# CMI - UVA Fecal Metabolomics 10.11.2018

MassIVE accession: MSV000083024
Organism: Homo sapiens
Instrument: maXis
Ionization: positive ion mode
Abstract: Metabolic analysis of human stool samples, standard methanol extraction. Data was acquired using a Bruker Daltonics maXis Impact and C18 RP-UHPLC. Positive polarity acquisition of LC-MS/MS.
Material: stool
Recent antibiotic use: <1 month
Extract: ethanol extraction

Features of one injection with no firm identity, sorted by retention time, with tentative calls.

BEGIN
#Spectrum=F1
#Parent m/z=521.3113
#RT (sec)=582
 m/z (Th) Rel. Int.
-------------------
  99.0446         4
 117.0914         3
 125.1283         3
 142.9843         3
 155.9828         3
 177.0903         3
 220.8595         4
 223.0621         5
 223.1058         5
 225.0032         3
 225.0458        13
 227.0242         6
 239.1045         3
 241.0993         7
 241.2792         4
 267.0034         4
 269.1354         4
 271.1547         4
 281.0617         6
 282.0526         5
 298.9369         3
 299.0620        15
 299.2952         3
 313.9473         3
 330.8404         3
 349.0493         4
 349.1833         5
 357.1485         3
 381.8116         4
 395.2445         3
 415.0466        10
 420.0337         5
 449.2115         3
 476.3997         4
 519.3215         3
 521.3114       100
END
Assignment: Likely siloxane background ion. This scan alone may not settle the call. Confidence 0.93.

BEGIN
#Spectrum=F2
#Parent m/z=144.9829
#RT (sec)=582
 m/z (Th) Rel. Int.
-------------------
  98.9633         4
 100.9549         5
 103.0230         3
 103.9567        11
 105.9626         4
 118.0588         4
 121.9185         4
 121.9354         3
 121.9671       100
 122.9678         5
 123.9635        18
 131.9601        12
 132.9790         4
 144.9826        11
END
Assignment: Likely inorganic or metal-containing ion. Confidence 0.80.

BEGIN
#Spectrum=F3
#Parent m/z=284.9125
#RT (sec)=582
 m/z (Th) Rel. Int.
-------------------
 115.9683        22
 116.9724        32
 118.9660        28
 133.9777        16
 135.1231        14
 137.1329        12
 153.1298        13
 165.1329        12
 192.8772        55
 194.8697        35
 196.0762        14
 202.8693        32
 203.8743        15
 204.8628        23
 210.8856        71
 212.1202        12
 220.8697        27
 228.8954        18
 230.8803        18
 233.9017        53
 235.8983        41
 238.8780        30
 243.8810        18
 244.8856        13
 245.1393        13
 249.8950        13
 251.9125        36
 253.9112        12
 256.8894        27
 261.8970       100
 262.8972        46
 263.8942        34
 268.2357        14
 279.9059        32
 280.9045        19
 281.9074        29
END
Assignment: Likely inorganic or metal-containing ion. Confidence 0.65.

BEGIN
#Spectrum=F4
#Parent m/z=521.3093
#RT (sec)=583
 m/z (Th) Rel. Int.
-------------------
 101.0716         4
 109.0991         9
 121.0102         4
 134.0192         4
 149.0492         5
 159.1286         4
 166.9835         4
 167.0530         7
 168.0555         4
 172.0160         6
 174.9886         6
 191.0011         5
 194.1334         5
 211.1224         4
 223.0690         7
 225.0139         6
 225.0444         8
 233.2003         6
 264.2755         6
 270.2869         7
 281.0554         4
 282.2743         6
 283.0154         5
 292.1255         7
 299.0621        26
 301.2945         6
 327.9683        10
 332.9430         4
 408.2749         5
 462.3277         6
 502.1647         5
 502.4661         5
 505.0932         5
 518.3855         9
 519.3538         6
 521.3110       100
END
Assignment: Likely siloxane background ion. This scan alone may not settle the call. Confidence 0.93.

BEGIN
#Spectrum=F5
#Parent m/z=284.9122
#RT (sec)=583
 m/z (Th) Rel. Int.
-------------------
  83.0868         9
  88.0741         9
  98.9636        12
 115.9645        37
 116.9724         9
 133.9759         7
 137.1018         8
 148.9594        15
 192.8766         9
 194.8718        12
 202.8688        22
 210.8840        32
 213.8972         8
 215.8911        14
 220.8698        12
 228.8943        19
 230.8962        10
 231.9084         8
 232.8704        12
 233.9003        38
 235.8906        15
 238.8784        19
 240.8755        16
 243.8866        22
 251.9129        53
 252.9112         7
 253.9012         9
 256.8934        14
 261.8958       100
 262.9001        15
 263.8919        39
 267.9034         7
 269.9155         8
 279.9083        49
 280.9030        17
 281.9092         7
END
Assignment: Likely inorganic or metal-containing ion. Confidence 0.80.

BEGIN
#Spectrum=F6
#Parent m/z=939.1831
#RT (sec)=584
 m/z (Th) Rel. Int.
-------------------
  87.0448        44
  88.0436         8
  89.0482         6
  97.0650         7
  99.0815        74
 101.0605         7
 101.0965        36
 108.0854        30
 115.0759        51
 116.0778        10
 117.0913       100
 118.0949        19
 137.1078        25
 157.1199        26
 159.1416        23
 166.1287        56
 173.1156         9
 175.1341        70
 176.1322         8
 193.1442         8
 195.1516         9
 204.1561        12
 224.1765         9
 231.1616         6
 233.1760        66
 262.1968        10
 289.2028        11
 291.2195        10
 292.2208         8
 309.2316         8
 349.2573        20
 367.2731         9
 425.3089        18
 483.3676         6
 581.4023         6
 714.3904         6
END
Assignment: Fragments with one fitting formula: 137.1078 C8H13N2+, 115.0759 C6H11O2+, 101.0605 C5H9O2+, 99.0815 C6H11O+, 87.0448 C4H7O2+. No formula scored well. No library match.

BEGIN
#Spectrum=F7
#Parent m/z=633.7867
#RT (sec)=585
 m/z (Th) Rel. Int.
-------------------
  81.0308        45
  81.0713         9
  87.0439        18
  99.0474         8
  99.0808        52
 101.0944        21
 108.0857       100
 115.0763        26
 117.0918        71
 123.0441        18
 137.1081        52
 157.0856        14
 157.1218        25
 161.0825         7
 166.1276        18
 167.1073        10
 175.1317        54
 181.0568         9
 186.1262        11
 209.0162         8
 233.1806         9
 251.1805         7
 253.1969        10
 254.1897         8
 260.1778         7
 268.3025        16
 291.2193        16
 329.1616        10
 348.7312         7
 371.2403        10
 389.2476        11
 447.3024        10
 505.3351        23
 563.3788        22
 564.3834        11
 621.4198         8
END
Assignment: Fragments with one fitting formula: 137.1081 C8H13N2+, 117.0918 C6H13O2+, 115.0763 C6H11O2+, 87.0439 C4H7O2+. No formula scored well. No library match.

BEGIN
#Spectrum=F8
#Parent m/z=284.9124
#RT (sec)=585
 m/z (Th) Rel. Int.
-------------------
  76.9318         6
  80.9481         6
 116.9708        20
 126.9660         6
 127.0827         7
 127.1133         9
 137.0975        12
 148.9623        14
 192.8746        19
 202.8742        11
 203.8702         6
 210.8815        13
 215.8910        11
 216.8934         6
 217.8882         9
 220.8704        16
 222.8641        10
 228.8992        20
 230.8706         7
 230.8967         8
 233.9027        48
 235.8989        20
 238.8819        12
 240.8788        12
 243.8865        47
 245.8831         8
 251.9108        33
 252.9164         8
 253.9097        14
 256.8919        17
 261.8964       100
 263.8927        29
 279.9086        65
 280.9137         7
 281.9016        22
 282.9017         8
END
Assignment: Likely inorganic or metal-containing ion. Confidence 0.65.

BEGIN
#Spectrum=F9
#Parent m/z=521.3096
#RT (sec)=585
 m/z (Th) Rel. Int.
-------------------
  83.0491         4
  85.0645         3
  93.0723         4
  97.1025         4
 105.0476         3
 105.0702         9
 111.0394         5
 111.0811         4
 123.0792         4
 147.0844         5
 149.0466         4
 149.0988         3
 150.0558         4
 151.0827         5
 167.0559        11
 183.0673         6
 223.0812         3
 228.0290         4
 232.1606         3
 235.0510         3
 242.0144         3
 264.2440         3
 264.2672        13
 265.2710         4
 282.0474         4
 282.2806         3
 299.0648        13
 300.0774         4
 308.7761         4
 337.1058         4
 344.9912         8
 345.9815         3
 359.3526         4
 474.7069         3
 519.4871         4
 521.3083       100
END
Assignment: Likely siloxane background ion. This scan alone may not settle the call. Confidence 0.93.

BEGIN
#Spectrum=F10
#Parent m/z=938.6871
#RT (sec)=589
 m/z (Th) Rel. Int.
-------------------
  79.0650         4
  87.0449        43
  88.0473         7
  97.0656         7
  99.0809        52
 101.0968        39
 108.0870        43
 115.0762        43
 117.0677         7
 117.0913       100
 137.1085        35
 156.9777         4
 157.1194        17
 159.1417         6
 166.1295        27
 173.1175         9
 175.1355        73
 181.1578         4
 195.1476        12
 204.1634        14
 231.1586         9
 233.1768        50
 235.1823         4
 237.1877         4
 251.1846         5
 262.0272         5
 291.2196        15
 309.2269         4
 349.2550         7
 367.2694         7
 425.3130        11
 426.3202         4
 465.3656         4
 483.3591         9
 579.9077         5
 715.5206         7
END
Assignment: Fragments with one fitting formula: 137.1085 C8H13N2+, 115.0762 C6H11O2+, 101.0968 C6H13O+, 99.0809 C6H11O+, 97.0656 C6H9O+, 87.0449 C4H7O2+. No formula scored well. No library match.

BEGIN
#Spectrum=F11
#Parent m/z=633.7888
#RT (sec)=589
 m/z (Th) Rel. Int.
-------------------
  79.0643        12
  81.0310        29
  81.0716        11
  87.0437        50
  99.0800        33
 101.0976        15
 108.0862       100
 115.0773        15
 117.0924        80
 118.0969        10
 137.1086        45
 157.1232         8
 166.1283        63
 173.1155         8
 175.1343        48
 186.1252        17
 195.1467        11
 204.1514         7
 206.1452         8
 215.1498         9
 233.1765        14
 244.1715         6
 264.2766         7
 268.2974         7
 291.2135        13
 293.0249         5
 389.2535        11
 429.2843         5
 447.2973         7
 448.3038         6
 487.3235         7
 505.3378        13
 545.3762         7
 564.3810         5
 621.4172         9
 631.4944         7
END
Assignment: Fragments with one fitting formula: 157.1232 C9H17O2+, 137.1086 C8H13N2+, 117.0924 C6H13O2+. No formula scored well. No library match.

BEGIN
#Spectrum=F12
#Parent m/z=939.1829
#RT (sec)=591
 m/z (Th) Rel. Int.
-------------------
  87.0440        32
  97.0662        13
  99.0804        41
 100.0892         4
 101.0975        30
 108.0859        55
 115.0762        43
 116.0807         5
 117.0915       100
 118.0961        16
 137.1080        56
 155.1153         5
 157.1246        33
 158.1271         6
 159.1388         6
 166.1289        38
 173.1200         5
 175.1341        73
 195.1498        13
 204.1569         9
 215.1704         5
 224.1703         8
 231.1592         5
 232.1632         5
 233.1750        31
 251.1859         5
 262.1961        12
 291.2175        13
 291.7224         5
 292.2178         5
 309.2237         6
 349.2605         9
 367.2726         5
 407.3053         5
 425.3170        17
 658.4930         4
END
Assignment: Fragments with one fitting formula: 159.1388 C9H19O2+, 137.1080 C8H13N2+, 115.0762 C6H11O2+, 101.0975 C6H13O+, 87.0440 C4H7O2+. No formula scored well. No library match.

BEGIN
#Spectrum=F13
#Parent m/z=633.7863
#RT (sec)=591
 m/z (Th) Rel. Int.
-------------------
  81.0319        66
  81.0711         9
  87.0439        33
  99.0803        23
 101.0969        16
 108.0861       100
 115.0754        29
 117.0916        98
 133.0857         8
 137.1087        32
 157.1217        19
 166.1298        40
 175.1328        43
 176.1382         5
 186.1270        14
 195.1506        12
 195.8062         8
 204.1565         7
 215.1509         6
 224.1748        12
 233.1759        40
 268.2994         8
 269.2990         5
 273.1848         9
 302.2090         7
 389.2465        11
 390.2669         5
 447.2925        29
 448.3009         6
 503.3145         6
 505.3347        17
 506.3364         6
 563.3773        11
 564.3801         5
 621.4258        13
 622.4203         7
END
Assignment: Fragments with one fitting formula: 137.1087 C8H13N2+, 117.0916 C6H13O2+, 101.0969 C6H13O+, 87.0439 C4H7O2+, 81.0711 C6H9+. No formula scored well. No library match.

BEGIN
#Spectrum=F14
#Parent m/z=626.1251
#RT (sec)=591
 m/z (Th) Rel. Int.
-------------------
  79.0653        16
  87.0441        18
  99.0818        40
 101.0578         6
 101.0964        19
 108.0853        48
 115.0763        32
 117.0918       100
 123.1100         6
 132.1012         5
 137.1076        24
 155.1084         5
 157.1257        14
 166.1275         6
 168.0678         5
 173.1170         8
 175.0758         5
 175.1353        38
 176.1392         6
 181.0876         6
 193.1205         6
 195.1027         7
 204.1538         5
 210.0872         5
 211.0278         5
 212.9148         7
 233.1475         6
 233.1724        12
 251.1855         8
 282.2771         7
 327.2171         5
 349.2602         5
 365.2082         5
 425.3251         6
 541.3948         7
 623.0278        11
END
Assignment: Fragments with one fitting formula: 137.1076 C8H13N2+, 117.0918 C6H13O2+, 115.0763 C6H11O2+, 99.0818 C6H11O+, 87.0441 C4H7O2+. No formula scored well. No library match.

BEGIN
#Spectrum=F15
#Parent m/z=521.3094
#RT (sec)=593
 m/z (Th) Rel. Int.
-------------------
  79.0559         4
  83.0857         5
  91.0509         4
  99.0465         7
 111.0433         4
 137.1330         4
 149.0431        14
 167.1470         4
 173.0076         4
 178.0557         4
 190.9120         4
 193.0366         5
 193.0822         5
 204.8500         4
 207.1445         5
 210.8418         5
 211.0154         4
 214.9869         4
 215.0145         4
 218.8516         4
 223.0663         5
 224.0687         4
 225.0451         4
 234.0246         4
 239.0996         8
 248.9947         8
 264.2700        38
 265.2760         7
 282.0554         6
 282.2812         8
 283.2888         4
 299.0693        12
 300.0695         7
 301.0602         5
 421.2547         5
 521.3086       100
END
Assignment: Fragments with one fitting formula: 137.1330 C10H17+, 83.0857 C6H11+. No formula scored well. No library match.

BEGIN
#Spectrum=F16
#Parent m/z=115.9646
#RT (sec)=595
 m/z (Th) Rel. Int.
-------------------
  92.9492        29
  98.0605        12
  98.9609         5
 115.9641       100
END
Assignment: Likely inorganic or metal-containing ion. This scan alone may not settle the call. Confidence 0.78.
